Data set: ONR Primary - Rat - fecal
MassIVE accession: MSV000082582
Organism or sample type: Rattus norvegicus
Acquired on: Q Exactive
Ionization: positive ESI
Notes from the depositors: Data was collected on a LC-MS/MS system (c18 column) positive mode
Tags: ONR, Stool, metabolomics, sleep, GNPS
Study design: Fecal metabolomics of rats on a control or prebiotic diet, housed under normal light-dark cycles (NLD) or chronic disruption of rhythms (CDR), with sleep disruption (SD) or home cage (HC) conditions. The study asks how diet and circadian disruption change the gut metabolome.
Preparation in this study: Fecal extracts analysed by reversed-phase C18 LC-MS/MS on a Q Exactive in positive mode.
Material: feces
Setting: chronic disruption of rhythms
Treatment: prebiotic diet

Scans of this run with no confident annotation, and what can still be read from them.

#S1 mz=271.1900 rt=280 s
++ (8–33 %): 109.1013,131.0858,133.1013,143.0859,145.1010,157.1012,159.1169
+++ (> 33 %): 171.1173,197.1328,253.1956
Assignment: Fragments with one fitting formula: 109.1013 C8H13+.

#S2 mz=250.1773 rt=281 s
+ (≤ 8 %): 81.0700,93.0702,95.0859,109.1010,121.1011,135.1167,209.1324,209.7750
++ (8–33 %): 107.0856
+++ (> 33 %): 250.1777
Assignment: Likely formula C13H25NO2 ([M+Na]+, ion C13H25NNaO2+). Another ion of the same compound would help confirm this. Confidence 0.80.
Peak assignments: 81.0700: C6H9+ (C7H16NNaO2 lost); 93.0702: C7H9+ (C6H16NNaO2 lost); 95.0859: C7H11+ (C6H14NNaO2 lost); 107.0856: C8H11+ (C5H14NNaO2 lost); 109.1010: C8H13+ (C5H12NNaO2 lost); 121.1011: C9H13+ (C4H12NNaO2 lost); 135.1167: C10H15+ (C3H10NNaO2 lost); 250.1777: precursor

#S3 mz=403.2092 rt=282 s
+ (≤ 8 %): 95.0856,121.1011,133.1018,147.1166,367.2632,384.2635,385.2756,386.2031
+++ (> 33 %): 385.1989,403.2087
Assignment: Likely formula C21H32O6 ([M+Na]+, ion C21H32NaO6+). Confidence 0.74.
Peak assignments: 95.0856: C7H11+; 133.1018: C10H13+; 147.1166: C11H15+; 385.1989: C21H30NaO5+ (H2O lost); 403.2087: precursor

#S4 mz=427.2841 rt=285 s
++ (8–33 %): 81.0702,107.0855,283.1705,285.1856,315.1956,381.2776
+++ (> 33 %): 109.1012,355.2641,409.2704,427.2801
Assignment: Fragments with one fitting formula: 109.1012 C8H13+, 107.0855 C8H11+, 81.0702 C6H9+.

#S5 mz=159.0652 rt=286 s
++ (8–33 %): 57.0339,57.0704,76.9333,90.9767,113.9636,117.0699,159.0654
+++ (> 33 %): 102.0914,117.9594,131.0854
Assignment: Best ion formula, uncertain: C7H11O4+. The call may need more than this one scan.

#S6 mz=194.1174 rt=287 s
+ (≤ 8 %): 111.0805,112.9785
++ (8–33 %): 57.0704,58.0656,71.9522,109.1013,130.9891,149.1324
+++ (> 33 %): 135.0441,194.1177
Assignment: Likely formula C11H16NO2 ([M]+, ion C11H16NO2+). Confidence 0.81.
Candidates for C11H16NO2 [M]+, with the chance of each: (4-carboxyphenyl)methyl-trimethylazanium, C[N+](C)(C)Cc1ccc(C(=O)O)cc1: 46%; other: 54%
Peak assignments: 57.0704: C4H9+ (C7H7NO2 lost); 58.0656: C3H8N+ (C8H8O2 lost); 109.1013: C8H13+ (C3H3NO2 lost); 111.0805: C7H11O+ (C4H5NO lost); 135.0441: C8H7O2+ (C3H9N lost); 194.1177: precursor

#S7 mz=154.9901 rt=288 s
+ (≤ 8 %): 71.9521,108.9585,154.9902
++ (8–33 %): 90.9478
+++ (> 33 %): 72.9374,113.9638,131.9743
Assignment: Likely inorganic or metal-containing ion. Confidence 0.80.

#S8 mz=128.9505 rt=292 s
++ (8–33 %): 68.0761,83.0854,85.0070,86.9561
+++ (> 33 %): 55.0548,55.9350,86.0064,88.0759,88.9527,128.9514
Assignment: Likely inorganic or metal-containing ion. This scan alone may not settle the call. Confidence 0.78.
